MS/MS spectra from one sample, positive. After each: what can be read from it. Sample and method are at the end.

Spectrum(Spectrum=1, ParentMz=262.1282, peak_list={69.0739: 33, 84.0448: 40, 84.0814: (120, "C5H10N+"), 85.0292: (999, "C4H5O2+"), 86.0331: 60, 86.0974: (810, "C5H12N+"), 87.0340: 60, 87.0998: 31, 88.0433: 31, 98.0967: (73, "C6H12N+"), 99.0495: 44, 101.0242: (119, "C4H5O3+"), 103.0403: 142, 114.0560: 38, 126.0559: (91, "C6H8NO2+"), 128.1076: (136, "C7H14NO+"), 129.0766: 43, 130.0493: (122, "C5H8NO3+"), 131.0573: 172, 132.1016: (817, "C6H14NO2+"), 133.1009: (77, "C10H13+"), 137.0473: 96, 140.1065: (93, "C8H14NO+"), 144.1006: 302, 145.0496: 32, 146.9966: 36, 182.1177: (299, "C10H16NO2+ (CH4O4 lost)"), 193.0002: 35, 200.1274: (969, "C10H18NO3+ (CH2O3 lost)"), 201.1329: 42, 203.0548: (55, "C8H11O6+ (C3H9N lost)"), 215.1385: 32, 218.1430: 66, 228.1234: 230, 246.1358: 63, 262.1281: (397, "C11H20NO6+ precursor")})
ID: Tentatively the lipid CAR 4:1;O2 (C11H19NO6, [M+H]+). Elutes at 23 s.

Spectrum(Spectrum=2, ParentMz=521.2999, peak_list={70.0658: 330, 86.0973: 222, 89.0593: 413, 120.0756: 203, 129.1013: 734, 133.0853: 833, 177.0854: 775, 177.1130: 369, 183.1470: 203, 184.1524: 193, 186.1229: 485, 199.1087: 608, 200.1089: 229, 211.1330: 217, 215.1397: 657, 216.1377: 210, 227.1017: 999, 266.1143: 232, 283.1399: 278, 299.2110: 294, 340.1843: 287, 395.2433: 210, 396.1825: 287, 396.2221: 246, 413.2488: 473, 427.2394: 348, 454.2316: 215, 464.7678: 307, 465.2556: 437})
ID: Fragments with one fitting formula: 89.0593 C4H9O2+, 86.0973 C5H12N+, 70.0658 C4H8N+. Elutes at 223 s.

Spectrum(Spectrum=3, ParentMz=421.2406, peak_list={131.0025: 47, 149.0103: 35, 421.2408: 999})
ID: Tentative composition C19H34N4NaO5+. Another ion of the same compound would help confirm this. Elutes at 230 s.

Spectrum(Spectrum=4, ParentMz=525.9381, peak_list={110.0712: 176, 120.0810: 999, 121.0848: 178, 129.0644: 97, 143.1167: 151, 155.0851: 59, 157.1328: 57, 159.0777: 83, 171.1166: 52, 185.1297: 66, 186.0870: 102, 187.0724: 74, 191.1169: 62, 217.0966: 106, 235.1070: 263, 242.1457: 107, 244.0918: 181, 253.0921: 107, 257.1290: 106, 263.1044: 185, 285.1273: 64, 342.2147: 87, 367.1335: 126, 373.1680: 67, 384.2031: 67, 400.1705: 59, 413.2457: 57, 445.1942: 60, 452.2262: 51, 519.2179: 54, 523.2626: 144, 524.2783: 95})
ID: Fragments with one fitting formula: 171.1166 C13H15+, 155.0851 C12H11+, 120.0810 C8H10N+, 110.0712 C5H8N3+. Elutes at 237 s.

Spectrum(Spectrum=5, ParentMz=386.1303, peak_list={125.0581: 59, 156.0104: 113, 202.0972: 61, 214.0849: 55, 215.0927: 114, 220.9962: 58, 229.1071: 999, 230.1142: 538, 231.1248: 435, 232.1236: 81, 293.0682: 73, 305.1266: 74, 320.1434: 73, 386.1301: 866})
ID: Likely formula C18H19N5O3S ([M+H]+, ion C18H20N5O3S+). Elutes at 352 s.

Spectrum(Spectrum=6, ParentMz=634.3368, peak_list={91.0551: 25, 93.0705: 24, 105.0696: 30, 107.0855: 27, 119.0860: (46, "C9H11+"), 121.1042: 29, 122.0621: 20, 129.0549: (53, "C6H9O3+"), 133.0979: 58, 135.1174: 23, 140.0727: 26, 147.1172: (44, "C11H15+"), 158.0815: (97, "C7H12NO3+"), 161.1353: 20, 176.0913: (54, "C7H14NO4+"), 203.1796: (81, "C15H23+"), 220.0355: 153, 269.2249: 56, 270.2288: 22, 274.0675: 27, 294.0740: 24, 296.0476: 22, 361.2178: 44, 361.2732: (999, "C23H37O3+"), 362.2777: 295, 363.2820: 27, 580.3028: 25})
ID: Tentative composition C30H53NO11P+. Elutes at 398 s.

Spectrum(Spectrum=7, ParentMz=572.3341, peak_list={86.0978: 30, 122.0585: 119, 124.9995: 38, 140.0699: (91, "C7H10NO2+"), 146.9802: 45, 158.0793: 195, 176.0910: (131, "C7H14NO4+"), 184.0281: 21, 184.0732: (999, "C5H15NO4P+"), 185.0774: 82, 202.0215: 21, 220.0374: (104, "C7H11NO5P+"), 276.0644: (82, "C10H15NO6P+"), 365.2674: 24, 389.3034: 198, 390.3028: (59, "C24H40NO3+"), 391.2816: 31, 510.2766: 23, 516.3066: (134, "C26H47NO7P+ (C3H4O lost)"), 517.3120: 40, 570.3143: 21})
ID: Tentative composition C29H51NO8P+. Elutes at 424 s.

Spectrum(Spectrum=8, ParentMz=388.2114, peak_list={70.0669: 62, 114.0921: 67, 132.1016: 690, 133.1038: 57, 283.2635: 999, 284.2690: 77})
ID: Ion formula C22H30NO5+; adduct and structure open. A better scan would help confirm this. Some main peaks are unassigned, so the spectrum may be mixed. Elutes at 437 s.

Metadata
Source given for the study: food metagenome
Mass spectrometer: maXis
Sample metadata: setting: solid material, frozen; method: C18 reverse phase UHPLC, ESI positive, Bruker maXis impact HD; extract: ethanol-water (19:1); material: Chicken_breast_raw
Study: GFOP - Food - Beverage - Data set 1
Repository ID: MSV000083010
